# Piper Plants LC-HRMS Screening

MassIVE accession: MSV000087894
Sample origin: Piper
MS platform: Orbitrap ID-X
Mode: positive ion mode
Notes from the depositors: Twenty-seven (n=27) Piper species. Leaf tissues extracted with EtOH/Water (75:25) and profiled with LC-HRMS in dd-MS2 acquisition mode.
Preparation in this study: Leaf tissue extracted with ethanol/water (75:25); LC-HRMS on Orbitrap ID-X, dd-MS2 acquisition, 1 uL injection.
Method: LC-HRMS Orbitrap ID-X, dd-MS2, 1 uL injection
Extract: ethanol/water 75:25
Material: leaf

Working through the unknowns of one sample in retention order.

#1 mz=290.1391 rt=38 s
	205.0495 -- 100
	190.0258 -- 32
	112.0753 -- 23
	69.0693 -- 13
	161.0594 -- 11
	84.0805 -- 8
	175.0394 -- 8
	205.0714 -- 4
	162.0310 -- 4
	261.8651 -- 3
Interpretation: [M+H]+ of C16H19NO4; a weak lead is COc1cc2c(cc1C=CC(=O)N1CCCCC1)OCO2 or something close to it.
Ranked candidates for C16H19NO4 [M+H]+: COc1cc2c(cc1C=CC(=O)N1CCCCC1)OCO2: 40% | COc1cc(C=CC(=O)N2CCCCC2)cc2c1OCO2: 4% | something else: 56%
Fragment ions: 69.0693 C5H9+ | 84.0805 C5H10N+ | 112.0753 C6H10NO+ | 161.0594 C10H9O2+ | 175.0394 C10H7O3+ | 190.0258 C10H6O4+• | 205.0495 C11H9O4+

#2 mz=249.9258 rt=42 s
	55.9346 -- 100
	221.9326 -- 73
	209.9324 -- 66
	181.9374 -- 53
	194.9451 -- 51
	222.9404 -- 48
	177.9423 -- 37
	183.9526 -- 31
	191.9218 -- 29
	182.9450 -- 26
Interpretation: Likely inorganic or metal-containing ion.

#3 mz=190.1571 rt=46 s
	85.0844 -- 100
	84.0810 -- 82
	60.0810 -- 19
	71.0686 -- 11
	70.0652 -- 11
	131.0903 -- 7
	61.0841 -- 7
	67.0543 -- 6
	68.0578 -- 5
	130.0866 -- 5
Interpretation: Fragments with one fitting formula: 130.0866 C6H12NO2+, 84.0810 C5H10N+, 70.0652 C4H8N+, 67.0543 C5H7+, 60.0810 C3H10N+. Possible markers: 84.0810 (lysine or pipecolate immonium).

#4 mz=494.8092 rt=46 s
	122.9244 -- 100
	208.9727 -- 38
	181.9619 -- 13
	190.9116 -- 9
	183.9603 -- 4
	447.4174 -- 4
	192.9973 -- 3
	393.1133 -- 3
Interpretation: Likely inorganic or metal-containing ion.

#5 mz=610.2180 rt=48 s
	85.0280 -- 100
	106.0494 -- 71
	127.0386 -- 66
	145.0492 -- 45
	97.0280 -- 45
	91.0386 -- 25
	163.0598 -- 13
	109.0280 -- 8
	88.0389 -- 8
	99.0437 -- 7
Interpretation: Fragments with one fitting formula: 163.0598 C6H11O5+, 145.0492 C6H9O4+, 127.0386 C6H7O3+, 109.0280 C6H5O2+, 106.0494 C3H8NO3+, 99.0437 C5H7O2+, 97.0280 C5H5O2+, 91.0386 C3H7O3+, 88.0389 C3H6NO2+, 85.0280 C4H5O2+.

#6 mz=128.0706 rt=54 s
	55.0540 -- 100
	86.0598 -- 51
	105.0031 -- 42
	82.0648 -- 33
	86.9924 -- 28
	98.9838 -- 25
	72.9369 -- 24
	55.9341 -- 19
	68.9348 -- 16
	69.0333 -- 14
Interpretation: The ion is C6H10NO2+. May be an in-source fragment. Some main peaks are unassigned, so the spectrum may be mixed.

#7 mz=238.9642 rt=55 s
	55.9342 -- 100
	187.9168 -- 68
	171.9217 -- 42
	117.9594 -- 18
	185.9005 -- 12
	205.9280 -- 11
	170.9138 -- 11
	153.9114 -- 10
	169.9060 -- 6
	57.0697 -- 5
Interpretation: Likely inorganic or metal-containing ion.

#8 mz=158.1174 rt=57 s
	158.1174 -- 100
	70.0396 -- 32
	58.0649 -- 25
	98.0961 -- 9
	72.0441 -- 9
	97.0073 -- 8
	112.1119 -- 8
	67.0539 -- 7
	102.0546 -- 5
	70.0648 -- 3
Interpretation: The ion is C8H16NO2+.
Fragment ions: 58.0649 C3H8N+ | 67.0539 C5H7+ | 70.0648 C4H8N+ | 72.0441 C3H6NO+ | 98.0961 C6H12N+ | 102.0546 C4H8NO2+ | 112.1119 C7H14N+ | 158.1174 C8H16NO2+ precursor
